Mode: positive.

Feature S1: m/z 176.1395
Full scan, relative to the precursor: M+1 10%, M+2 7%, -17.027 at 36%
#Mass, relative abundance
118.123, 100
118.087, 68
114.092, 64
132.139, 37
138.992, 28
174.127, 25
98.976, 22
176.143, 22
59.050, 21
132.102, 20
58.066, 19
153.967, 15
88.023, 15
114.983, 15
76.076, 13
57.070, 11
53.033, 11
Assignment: By mass alone: 132.139 C7H18NO+, 118.123 C6H16NO+, 118.087 C5H12NO2+, 114.092 C6H12NO+, 76.076 C3H10NO+, 57.070 C4H9+. Formula candidates: C7H18N3O2+, score 0.33. Retention 6.4 min. Energy setting: 30.

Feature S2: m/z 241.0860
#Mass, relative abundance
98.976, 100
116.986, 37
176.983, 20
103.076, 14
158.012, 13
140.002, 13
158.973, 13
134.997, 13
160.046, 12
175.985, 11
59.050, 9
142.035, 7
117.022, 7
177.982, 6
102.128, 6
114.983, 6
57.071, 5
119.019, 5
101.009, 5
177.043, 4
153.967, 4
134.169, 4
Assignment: By mass alone: 103.076 C5H11O2+, 102.128 C6H16N+. The spectrum may be mixed. Retention 6.4 min. Energy setting: 30.

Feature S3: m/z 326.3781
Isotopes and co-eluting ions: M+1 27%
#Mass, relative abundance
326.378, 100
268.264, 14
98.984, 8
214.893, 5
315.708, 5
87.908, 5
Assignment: Ion formula probably C22H48N+. Retention 6.5 min. Energy setting: 30.

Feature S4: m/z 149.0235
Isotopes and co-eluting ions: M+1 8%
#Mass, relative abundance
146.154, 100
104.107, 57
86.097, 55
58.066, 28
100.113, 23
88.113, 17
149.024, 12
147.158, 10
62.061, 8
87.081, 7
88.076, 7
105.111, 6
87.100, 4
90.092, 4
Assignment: No annotation. Retention 6.4 min. Energy setting: 30.

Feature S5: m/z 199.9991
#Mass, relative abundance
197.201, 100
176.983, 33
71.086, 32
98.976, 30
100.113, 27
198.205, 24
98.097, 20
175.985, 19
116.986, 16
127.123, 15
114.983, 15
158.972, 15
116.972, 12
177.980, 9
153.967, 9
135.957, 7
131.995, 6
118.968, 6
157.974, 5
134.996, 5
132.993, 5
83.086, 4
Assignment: Unknown. The spectrum may be mixed. Retention 6.5 min. Energy setting: 30.

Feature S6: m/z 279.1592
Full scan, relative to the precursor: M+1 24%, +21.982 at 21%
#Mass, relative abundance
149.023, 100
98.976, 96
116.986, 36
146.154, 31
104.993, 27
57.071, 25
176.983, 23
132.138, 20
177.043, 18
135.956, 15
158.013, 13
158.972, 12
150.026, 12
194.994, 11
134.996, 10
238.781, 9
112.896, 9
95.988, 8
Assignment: [M+H]+ of C16H22O4; a weak lead is Dibutyl phthalate, CCCCOC(=O)c1ccccc1C(=O)OCCCC or something close to it. Some main peaks are unassigned, so the spectrum may be mixed. Retention 6.4 min. Energy setting: 30.

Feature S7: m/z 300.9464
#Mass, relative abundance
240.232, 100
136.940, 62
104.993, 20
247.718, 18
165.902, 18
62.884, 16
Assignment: Probably not a sample metabolite as such: salt cluster ion, C4H9O8PNa2K+. (p = 0.83) The spectrum may be mixed. Retention 6.4 min. Energy setting: 30.

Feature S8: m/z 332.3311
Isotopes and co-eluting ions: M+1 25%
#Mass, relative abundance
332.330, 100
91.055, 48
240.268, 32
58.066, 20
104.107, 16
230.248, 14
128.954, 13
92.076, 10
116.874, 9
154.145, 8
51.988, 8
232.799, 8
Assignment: By mass alone: 104.107 C5H14NO+, 91.055 C7H7+. Often a marker: 104.107 (choline), 91.055 (benzyl or tropylium); isomers are possible. Retention 6.4 min. Energy setting: 30.

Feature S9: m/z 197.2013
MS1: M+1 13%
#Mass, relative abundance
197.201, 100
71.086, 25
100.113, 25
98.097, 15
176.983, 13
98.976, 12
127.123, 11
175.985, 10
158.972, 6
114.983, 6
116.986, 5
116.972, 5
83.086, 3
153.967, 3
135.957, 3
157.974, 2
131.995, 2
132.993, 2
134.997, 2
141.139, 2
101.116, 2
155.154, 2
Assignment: Ion formula probably C12H25N2+. This spectrum alone may not be enough to confirm it. (p = 0.66). Retention 6.4 min. Energy setting: 30.
Assigned peaks: m/z 197.201 C12H25N2+ (precursor); m/z 155.154 C9H19N2+; m/z 141.139 C8H17N2+; m/z 127.123 C7H15N2+; m/z 100.113 C6H14N+; m/z 98.097 C6H12N+; m/z 83.086 C6H11+; m/z 71.086 C5H11+

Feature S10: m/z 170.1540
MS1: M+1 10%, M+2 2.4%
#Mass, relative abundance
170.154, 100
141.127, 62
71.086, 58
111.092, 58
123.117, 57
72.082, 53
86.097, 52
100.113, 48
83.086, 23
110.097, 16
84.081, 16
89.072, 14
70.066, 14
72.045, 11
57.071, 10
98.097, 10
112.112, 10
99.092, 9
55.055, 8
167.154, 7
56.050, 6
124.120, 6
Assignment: Ion C10H20NO+, likely [M+H]+ of C10H19NO; structure open. (p = 0.84). Retention 6.5 min. Energy setting: 30.
Assigned peaks: m/z 170.154 C10H20NO+ (precursor); m/z 141.127 C9H17O+; m/z 123.117 C9H15+; m/z 112.112 C7H14N+; m/z 110.097 C7H12N+; m/z 100.113 C6H14N+; m/z 98.097 C6H12N+; m/z 86.097 C5H12N+; m/z 84.081 C5H10N+; m/z 83.086 C6H11+; m/z 72.082 C4H10N+; m/z 72.045 C3H6NO+; m/z 71.086 C5H11+; m/z 70.066 C4H8N+; m/z 57.071 C4H9+; m/z 56.050 C3H6N+; m/z 55.055 C4H7+

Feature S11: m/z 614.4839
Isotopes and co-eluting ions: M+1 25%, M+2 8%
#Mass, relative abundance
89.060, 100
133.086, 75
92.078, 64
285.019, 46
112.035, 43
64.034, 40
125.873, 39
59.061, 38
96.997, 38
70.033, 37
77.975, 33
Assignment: Ion C31H68NO10+, likely [M+NH4]+ of C31H64O10; structure open. Some main peaks are unassigned, so the spectrum may be mixed. Retention 6.4 min. Energy setting: 30.

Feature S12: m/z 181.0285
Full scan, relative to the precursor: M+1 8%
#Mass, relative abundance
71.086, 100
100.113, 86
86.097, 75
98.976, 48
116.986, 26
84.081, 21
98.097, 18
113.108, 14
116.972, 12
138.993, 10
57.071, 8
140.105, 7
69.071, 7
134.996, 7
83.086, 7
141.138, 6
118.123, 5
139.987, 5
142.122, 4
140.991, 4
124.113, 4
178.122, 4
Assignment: Unknown. Retention 6.5 min. Energy setting: 30.

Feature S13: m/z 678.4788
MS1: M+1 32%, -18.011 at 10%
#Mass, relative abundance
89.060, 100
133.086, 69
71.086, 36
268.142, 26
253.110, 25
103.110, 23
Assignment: [M+NH4]+ of C35H64O11; a weak lead is CCCCCCCCCc1ccc(OCCOCCOCCOCCOCCOCCOCCOCCOCCOCCO)cc1 or something close to it. Likely class: Phenol ethers. (p = 0.51). Retention 6.4 min. Energy setting: 30.
Assigned peaks: m/z 133.086 C6H13O3+; m/z 89.060 C4H9O2+; m/z 71.086 C5H11+
Candidates for C35H64O11 [M+NH4]+, with the chance of each: CCCCCCCCCc1ccc(OCCOCCOCCOCCOCCOCCOCCOCCOCCOCCO)cc1 0.26; CCCCCCCCCc1ccccc1OCCOCCOCCOCCOCCOCCOCCOCCOCCOCCO 0.03; none of these 0.71

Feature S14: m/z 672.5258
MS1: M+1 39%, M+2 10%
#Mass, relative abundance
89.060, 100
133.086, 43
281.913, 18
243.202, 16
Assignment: [M+NH4]+ of C34H70O11; a weak lead is CCCCCCCCCCCCCCOCCOCCOCCOCCOCCOCCOCCOCCOCCOCCO or something close to it. (p = 0.51). Retention 6.4 min. Energy setting: 30.
Assigned peaks: m/z 133.086 C6H13O3+; m/z 89.060 C4H9O2+
Candidates for C34H70O11 [M+NH4]+, with the chance of each: CCCCCCCCCCCCCCOCCOCCOCCOCCOCCOCCOCCOCCOCCOCCO 0.37; CCCCCCCOCCOCCOCCOCCOCCOCCOCCOCCOCCOCCOCCCCCCC 0.05; CCCCCCCCOCCOCCOCCOCCOCCOCCOCCOCCOCCOCCOCCCCCC 0.04; none of these 0.54

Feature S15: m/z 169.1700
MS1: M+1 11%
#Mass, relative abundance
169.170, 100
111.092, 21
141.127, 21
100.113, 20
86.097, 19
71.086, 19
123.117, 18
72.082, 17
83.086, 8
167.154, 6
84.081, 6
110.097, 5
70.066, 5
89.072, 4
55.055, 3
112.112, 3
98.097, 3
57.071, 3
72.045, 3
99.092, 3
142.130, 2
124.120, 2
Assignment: Ion formula probably C10H21N2+. (p = 0.56). Retention 6.5 min. Energy setting: 30.
Assigned peaks: m/z 169.170 C10H21N2+ (precursor); m/z 123.117 C9H15+; m/z 112.112 C7H14N+; m/z 111.092 C6H11N2+; m/z 110.097 C7H12N+; m/z 100.113 C6H14N+; m/z 99.092 C5H11N2+; m/z 98.097 C6H12N+; m/z 86.097 C5H12N+; m/z 84.081 C5H10N+; m/z 83.086 C6H11+; m/z 72.082 C4H10N+; m/z 71.086 C5H11+; m/z 70.066 C4H8N+; m/z 57.071 C4H9+; m/z 55.055 C4H7+

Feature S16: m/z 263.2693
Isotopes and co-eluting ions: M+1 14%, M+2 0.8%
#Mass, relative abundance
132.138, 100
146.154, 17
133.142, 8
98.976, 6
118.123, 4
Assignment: Ion C14H35N2O2+, likely [2M+H]+ of C7H17NO; structure open. Likely class: Organonitrogen compounds. This ion alone may not settle the call. (p = 0.73). Retention 6.4 min. Energy setting: 30.
Assigned peaks: m/z 146.154 C8H20NO+; m/z 132.138 C7H18NO+; m/z 118.123 C6H16NO+

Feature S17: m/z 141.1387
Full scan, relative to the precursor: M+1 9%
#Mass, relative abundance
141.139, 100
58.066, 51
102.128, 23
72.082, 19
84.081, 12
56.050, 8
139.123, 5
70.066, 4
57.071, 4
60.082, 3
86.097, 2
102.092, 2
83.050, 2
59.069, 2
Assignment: Ion C8H17N2+, likely [M+H]+ of C8H16N2; structure open. (p = 0.72). Retention 6.4 min. Energy setting: 30.
Assigned peaks: m/z 141.139 C8H17N2+ (precursor); m/z 102.128 C6H16N+; m/z 86.097 C5H12N+; m/z 84.081 C5H10N+; m/z 72.082 C4H10N+; m/z 70.066 C4H8N+; m/z 60.082 C3H10N+; m/z 58.066 C3H8N+; m/z 57.071 C4H9+; m/z 56.050 C3H6N+

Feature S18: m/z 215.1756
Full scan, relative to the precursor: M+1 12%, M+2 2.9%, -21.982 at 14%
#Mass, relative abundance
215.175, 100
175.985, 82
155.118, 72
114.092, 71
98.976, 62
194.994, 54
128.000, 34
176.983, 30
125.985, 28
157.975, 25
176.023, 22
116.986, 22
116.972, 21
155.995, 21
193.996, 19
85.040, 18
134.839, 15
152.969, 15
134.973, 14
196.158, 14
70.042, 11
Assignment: Ion formula probably C11H23N2O2+. This spectrum alone may not be enough to confirm it. Some main peaks are unassigned, so the spectrum may be mixed. Retention 6.4 min. Energy setting: 30.

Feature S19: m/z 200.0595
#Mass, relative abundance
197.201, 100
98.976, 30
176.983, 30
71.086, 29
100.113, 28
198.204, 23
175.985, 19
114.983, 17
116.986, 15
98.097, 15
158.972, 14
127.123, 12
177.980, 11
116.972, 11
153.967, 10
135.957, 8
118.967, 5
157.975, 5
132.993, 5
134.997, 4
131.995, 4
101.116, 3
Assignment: By mass alone: 71.086 C5H11+. The spectrum may be mixed. Retention 6.5 min. Energy setting: 30.

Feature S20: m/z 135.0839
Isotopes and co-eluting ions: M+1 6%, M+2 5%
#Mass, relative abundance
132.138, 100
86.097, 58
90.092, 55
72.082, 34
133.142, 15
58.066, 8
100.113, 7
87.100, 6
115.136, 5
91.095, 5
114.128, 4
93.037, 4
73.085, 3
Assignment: By mass alone: 72.082 C4H10N+. Retention 6.4 min. Energy setting: 30.

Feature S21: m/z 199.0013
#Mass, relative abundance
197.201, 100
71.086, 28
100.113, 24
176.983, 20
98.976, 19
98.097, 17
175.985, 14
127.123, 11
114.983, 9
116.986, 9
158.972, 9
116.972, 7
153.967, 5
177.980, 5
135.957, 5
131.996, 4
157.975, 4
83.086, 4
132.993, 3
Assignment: Unknown. The spectrum may be mixed. Retention 6.5 min. Energy setting: 30.

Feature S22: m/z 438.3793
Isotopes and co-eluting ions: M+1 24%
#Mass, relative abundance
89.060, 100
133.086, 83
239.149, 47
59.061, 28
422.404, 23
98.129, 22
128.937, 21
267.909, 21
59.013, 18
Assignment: Ion C23H52NO6+, likely [M+NH4]+ of C23H48O6; structure open. Likely class: Organooxygen compounds. (p = 0.88). Retention 6.4 min. Energy setting: 30.
Assigned peaks: m/z 59.013 C2H3O2+
Candidates for C23H48O6 [M+NH4]+, with the chance of each: 2-[2-[2-[2-(2-tridecoxyethoxy)ethoxy]ethoxy]ethoxy]ethanol, CCCCCCCCCCCCCOCCOCCOCCOCCOCCO 0.15; CCCCCCCCCCCC(C)OCCOCCOCCOCCOCCO (in silico) 0.05; none of these 0.80

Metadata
Species: Homo sapiens
MS platform: Thermo Q Exactive Orbitrap
Material: cultured cells
Strain: mobilized peripheral blood CD34+ cells
Sample metadata: group: mPB-CD34+; chromatography: Reversed phase; ACQUITY UPLC HSS T3 (150 x 2.1mm,1.8um)
Data set: IFN-inducible phospholipid levels govern endosomal antiviral immunity
